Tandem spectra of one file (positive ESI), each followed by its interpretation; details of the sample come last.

{"id": "F1", "precursor_mz": 79.0213, "peak_list": [[79.021, 100, "precursor"], [63.998, 63], [62.990, 2], [62.019, 5], [61.011, 22, "C2H5S+ loss of H2O"]]}
-> Dimethyl sulfoxide, C[S+](C)[O-]; C2H6OS, [M+H]+. No standard was run. tR 9.9 min.
Possible structures for C2H6OS [M+H]+ (probability): Dimethyl sulfoxide, C[S+](C)[O-] (0.90); none of these (0.10)

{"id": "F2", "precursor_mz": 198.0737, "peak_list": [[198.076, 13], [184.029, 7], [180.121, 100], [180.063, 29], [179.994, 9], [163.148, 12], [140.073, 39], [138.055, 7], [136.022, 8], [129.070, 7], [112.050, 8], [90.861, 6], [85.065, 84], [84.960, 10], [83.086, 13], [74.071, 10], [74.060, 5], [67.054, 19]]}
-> Tentative composition C9H12NO4+. tR 9.9 min.

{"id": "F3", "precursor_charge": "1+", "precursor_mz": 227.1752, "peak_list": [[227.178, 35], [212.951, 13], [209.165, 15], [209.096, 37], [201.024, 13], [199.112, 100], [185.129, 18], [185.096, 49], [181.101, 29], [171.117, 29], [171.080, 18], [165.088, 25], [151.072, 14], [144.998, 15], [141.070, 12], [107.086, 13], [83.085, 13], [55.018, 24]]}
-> Tentative composition C12H23N2O2+. A better scan would help confirm this. tR 10.0 min.

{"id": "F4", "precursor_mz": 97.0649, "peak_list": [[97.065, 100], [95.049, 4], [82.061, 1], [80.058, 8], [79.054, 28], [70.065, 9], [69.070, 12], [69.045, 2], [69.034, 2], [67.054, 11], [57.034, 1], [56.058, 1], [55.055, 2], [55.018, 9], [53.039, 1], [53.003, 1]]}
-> Neutral losses: H2O to 79.054, CO to 69.070, CH2O to 67.054, C3H6 to 55.018. Small ions: 95.049 C6H7O+, 79.054 C6H7+, 69.070 C5H9+, 69.045 C3H5N2+, 69.034 C4H5O+, 67.054 C5H7+, 55.055 C4H7+, 55.018 C3H3O+. tR 10.0 min.

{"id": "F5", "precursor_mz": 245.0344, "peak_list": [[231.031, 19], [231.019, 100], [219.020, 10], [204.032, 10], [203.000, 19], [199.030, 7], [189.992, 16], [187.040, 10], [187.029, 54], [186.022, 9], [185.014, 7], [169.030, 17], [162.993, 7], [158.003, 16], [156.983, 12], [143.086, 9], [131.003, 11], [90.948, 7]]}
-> Likely iron adduct ion: FeC8H15NO4+. tR 10.0 min.

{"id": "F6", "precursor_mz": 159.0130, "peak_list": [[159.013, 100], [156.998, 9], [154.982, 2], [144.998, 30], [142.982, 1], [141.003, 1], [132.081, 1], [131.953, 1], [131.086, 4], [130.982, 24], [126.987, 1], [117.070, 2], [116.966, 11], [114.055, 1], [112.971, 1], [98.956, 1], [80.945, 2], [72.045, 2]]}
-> Neutral losses: C2H4 to 130.982, C3H6 to 116.966. tR 10.0 min.

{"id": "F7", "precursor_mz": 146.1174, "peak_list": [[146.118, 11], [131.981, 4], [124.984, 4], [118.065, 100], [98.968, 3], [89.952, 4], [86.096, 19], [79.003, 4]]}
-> Tentative composition C7H16NO2+. tR 10.0 min.

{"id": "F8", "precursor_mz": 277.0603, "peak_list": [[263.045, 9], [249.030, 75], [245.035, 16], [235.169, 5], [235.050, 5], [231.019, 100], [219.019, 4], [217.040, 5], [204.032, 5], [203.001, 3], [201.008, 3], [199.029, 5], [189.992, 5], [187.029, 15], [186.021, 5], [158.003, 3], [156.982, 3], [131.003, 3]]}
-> Likely iron adduct ion: FeC9H19NO5+. tR 10.0 min.

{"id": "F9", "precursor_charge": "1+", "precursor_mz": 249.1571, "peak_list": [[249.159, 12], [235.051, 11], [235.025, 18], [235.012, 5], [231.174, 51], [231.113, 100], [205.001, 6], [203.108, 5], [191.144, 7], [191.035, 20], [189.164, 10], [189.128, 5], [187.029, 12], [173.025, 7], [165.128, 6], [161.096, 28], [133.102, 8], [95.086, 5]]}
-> Tentative composition C12H22N2NaO2+. Another ion of the same compound would help confirm this. Some main peaks are unassigned, so the spectrum may be mixed. tR 10.0 min.

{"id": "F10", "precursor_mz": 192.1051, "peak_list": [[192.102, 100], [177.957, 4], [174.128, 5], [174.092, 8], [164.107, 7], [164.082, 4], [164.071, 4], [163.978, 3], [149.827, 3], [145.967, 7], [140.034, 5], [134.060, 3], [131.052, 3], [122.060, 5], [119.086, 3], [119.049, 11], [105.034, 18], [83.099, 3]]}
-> Unassigned. tR 10.0 min.

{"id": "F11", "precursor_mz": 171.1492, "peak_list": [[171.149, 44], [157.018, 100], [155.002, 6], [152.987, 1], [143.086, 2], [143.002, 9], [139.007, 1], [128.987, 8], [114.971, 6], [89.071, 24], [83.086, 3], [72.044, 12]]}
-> Tentative composition C9H19N2O+. Some main peaks are unassigned, so the spectrum may be mixed. tR 10.0 min.

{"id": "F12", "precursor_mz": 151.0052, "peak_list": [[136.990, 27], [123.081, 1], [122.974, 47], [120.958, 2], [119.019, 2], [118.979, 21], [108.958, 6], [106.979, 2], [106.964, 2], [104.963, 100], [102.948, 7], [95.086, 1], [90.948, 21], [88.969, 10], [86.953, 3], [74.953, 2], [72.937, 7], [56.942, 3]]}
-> Likely inorganic or metal-containing ion. tR 10.1 min.

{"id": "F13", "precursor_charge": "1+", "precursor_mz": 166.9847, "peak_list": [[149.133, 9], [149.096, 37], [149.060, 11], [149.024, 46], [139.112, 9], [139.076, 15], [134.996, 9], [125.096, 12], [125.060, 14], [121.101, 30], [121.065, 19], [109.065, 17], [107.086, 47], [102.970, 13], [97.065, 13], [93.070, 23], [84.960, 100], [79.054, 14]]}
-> Not annotated. tR 10.1 min.

{"id": "F14", "precursor_mz": 73.0649, "peak_list": [[73.065, 55, "precursor"], [58.041, 3], [55.055, 100, "C4H7+ loss of H2O"], [53.039, 3], [53.003, 1]]}
-> Likely formula C4H8O ([M+H]+, ion C4H9O+). Likely class: Organooxygen compounds. tR 10.1 min.
Possible structures for C4H8O [M+H]+ (probability): Butanone, CCC(C)=O (0.47); 2-methylpropanal, CC(C)C=O (0.11); none of these (0.42)

{"id": "F15", "precursor_mz": 79.0213, "peak_list": [[79.021, 100, "precursor"], [63.998, 64], [62.990, 2], [62.019, 5], [61.011, 22, "C2H5S+ loss of H2O"]]}
-> Dimethyl sulfoxide, C[S+](C)[O-]; C2H6OS, [M+H]+. No standard was run. tR 10.1 min.
Possible structures for C2H6OS [M+H]+ (probability): Dimethyl sulfoxide, C[S+](C)[O-] (0.90); none of these (0.10)

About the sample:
Instrument: Q Exactive HF
Sample: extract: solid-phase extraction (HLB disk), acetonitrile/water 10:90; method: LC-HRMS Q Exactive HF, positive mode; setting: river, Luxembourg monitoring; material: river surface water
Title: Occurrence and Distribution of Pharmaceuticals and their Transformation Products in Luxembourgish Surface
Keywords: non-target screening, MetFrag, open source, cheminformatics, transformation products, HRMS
